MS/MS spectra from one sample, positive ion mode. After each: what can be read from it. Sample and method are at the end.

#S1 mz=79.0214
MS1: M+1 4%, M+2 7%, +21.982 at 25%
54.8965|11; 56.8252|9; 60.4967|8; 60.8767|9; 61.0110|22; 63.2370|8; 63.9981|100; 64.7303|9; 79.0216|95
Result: Tentatively Dimethyl sulfoxide, C[S+](C)[O-] or a related isomer (C2H6OS, [M+H]+). Estimated probability 0.52. Observed at 5.2 min. Collision energy 35.
Candidates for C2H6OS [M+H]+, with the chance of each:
  Dimethyl sulfoxide, C[S+](C)[O-], p=0.48
  2-Mercaptoethanol, OCCS, p=0.14
  1-sulfanylethanol, CC(O)S, p=0.06
  other, p=0.32
Fragment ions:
  m/z 79.0216 C2H7OS+ (precursor)
  m/z 61.0110 C2H5S+ (loss of H2O)

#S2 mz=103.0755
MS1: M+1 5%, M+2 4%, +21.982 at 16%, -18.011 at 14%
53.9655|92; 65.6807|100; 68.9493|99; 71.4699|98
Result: Ion formula probably C5H11O2+. This scan alone may not settle the call. Much of the strong signal is not assigned to this ion. Observed at 5.2 min. Collision energy 35.

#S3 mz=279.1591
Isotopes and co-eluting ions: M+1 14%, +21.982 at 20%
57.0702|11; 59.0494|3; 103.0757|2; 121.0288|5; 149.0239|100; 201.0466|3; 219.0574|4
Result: [M+H]+ of C16H22O4; probably Dibutyl phthalate, CCCCOC(=O)c1ccccc1C(=O)OCCCC or a near isomer. Estimated probability 0.81. Observed at 5.1 min. Collision energy 35.
Candidates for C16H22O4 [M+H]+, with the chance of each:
  Dibutyl phthalate, CCCCOC(=O)c1ccccc1C(=O)OCCCC, p=0.81
  Diisobutyl phthalate, CC(C)COC(=O)c1ccccc1C(=O)OCC(C)C, p=0.06
  other, p=0.13
Fragment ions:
  m/z 149.0239 C8H5O3+
  m/z 121.0288 C7H5O2+
  m/z 57.0702 C4H9+

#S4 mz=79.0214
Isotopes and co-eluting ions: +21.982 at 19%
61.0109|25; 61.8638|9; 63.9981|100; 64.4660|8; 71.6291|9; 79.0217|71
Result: Best structure, with high confidence: Dimethyl sulfoxide, C[S+](C)[O-] (C2H6OS, [M+H]+). Estimated probability 0.90. Observed at 5.1 min. Collision energy 35.
Candidates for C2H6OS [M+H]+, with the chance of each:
  Dimethyl sulfoxide, C[S+](C)[O-], p=0.90
  other, p=0.10
Fragment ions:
  m/z 79.0217 C2H7OS+ (precursor)
  m/z 61.0109 C2H5S+ (loss of H2O)

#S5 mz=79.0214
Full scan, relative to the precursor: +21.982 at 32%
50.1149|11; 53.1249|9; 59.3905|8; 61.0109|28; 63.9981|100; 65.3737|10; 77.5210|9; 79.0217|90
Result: Best structure, with high confidence: Dimethyl sulfoxide, C[S+](C)[O-] (C2H6OS, [M+H]+). Estimated probability 0.90. Observed at 5.3 min. Collision energy 35.
Candidates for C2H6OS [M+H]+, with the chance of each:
  Dimethyl sulfoxide, C[S+](C)[O-], p=0.90
  other, p=0.10
Fragment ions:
  m/z 79.0217 C2H7OS+ (precursor)
  m/z 61.0109 C2H5S+ (loss of H2O)

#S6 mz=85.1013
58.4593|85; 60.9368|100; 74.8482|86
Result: The ion is C6H13+. Possibly formed in the source. Much of the strong signal is not assigned to this ion. The spectrum may be mixed. Observed at 5.1 min. Collision energy 35.

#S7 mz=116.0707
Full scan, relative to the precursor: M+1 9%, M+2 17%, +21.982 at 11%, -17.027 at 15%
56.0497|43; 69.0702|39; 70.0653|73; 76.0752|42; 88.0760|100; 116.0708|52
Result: Likely formula C5H9NO2 ([M+H]+, ion C5H10NO2+). Likely class: Carboxylic acids and derivatives. Estimated probability 0.78. Observed at 5.3 min. Collision energy 35.
Candidates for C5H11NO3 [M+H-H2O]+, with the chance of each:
  N-Lactoyl ethanolamine, CC(O)C(=O)NCCO, p=0.11
  other, p=0.89
Fragment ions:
  m/z 116.0708 C5H10NO2+ (precursor)
  m/z 88.0760 C4H10NO+ (loss of CO)
  m/z 70.0653 C4H8N+ (loss of CH2O2)
  m/z 56.0497 C3H6N+ (loss of C2H4O2)

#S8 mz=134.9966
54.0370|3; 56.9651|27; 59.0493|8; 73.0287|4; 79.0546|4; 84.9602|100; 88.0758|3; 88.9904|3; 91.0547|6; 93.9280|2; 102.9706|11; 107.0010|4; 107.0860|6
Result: Probably not a sample metabolite as such: calcium adduct ion, CaC2H7O4+. Estimated probability 0.78. The spectrum may be mixed. Observed at 5.2 min. Collision energy 35.

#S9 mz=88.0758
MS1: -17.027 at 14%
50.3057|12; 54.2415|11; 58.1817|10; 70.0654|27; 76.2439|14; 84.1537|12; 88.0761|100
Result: The ion is C4H10NO+. This scan alone may not settle the call. Observed at 5.1 min. Collision energy 35.

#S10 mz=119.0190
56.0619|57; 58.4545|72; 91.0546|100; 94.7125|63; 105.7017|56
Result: Probably not a sample metabolite as such: magnesium adduct ion, MgC2H7O4+. This scan alone may not settle the call. Estimated probability 0.73. The spectrum may be mixed. Observed at 5.2 min. Collision energy 35.

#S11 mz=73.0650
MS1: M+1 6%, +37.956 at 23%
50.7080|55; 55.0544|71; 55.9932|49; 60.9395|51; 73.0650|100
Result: Likely formula C4H8O ([M+H]+, ion C4H9O+). Observed at 5.2 min. Collision energy 35.

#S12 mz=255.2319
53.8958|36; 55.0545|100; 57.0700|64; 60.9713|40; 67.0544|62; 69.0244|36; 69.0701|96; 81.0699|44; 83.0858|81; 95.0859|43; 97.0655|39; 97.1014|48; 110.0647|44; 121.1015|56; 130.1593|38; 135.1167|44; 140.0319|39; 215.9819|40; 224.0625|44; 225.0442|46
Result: A weak lead: FA 16:1, C16H30O2, [M+H]+. Estimated probability 0.60. The spectrum may be mixed. Observed at 5.1 min. Collision energy 35.
Fragment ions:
  m/z 135.1167 C10H15+
  m/z 121.1015 C9H13+
  m/z 97.1014 C7H13+
  m/z 97.0655 C6H9O+
  m/z 95.0859 C7H11+
  m/z 83.0858 C6H11+
  m/z 81.0699 C6H9+
  m/z 69.0701 C5H9+
  m/z 67.0544 C5H7+
  m/z 57.0700 C4H9+
  m/z 55.0545 C4H7+

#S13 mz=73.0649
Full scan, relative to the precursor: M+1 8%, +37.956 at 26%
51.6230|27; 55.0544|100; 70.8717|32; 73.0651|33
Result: The ion is C4H9O+. This scan alone may not settle the call. Estimated probability 0.92. Observed at 5.1 min. Collision energy 35.
Candidates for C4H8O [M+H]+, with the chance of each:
  2-methylpropanal, CC(C)C=O, p=0.13
  3-Buten-1-ol, C=CCCO, p=0.09
  Butanone, CCC(C)=O, p=0.07
  Cyclobutanol, OC1CCC1, p=0.05
  other, p=0.66
Fragment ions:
  m/z 73.0651 C4H9O+ (precursor)
  m/z 55.0544 C4H7+ (loss of H2O)

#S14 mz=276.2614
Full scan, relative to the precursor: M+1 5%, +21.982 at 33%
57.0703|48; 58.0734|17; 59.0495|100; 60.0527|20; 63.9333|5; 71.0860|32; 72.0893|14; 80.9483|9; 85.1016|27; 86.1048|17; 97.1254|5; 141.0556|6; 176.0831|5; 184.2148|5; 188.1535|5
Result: Likely formula C16H34O3 ([M+H]+, ion C16H35O3+). What was isolated is the M+1 isotope of that ion. Estimated probability 0.92. Observed at 5.1 min. Collision energy 35.

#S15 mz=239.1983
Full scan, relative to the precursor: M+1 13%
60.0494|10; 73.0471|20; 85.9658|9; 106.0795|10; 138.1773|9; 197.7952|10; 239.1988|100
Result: Ion formula probably C13H28NaO2+. This ion alone may not settle the call. Observed at 5.1 min. Collision energy 35.

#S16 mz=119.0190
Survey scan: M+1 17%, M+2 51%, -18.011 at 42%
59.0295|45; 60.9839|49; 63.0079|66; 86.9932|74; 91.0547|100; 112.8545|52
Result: Probably not a sample metabolite as such: magnesium adduct ion, MgC2H7O4+. This scan alone may not settle the call. Estimated probability 0.73. Observed at 5.1 min. Collision energy 35.

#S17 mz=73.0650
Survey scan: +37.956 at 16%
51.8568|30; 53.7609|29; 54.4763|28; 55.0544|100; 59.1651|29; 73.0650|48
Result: The ion is C4H9O+. This scan alone may not settle the call. Observed at 5.3 min. Collision energy 35.

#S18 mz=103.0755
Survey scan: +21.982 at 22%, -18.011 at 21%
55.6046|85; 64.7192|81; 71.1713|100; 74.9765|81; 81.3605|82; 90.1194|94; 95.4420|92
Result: The ion is C5H11O2+. This scan alone may not settle the call. Much of the strong signal is not assigned to this ion. Observed at 5.1 min. Collision energy 35.

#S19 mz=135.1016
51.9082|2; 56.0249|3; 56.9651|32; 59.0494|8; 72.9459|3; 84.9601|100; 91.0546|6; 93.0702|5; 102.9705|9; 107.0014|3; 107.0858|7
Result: Ion formula probably C6H15O3+. Much of the strong signal is not assigned to this ion. The spectrum may be mixed. Observed at 5.3 min. Collision energy 35.

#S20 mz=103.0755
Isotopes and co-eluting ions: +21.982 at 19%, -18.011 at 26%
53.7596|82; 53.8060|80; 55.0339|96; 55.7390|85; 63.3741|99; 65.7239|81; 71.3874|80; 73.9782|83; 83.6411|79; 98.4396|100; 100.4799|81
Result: Ion formula probably C5H11O2+. This scan alone may not settle the call. Much of the strong signal is not assigned to this ion. Observed at 5.3 min. Collision energy 35.

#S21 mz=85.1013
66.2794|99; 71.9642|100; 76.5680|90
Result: The ion is C6H13+. Possibly formed in the source. Much of the strong signal is not assigned to this ion. The spectrum may be mixed. Observed at 5.2 min. Collision energy 35.

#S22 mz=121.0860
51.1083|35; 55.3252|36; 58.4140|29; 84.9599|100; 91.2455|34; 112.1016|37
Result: Ion formula probably C5H13O3+. This scan alone may not settle the call. Much of the strong signal is not assigned to this ion. The spectrum may be mixed. Observed at 5.2 min. Collision energy 35.

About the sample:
Source: Vibrio cholerae
MS platform: Thermo Fusion Orbitrap
Study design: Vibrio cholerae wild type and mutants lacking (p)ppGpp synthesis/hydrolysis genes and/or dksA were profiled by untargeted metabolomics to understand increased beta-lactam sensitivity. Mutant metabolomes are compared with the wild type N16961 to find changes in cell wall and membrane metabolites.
Strain: N16961 background
Material: bacterial cells
Method: rp pos
Run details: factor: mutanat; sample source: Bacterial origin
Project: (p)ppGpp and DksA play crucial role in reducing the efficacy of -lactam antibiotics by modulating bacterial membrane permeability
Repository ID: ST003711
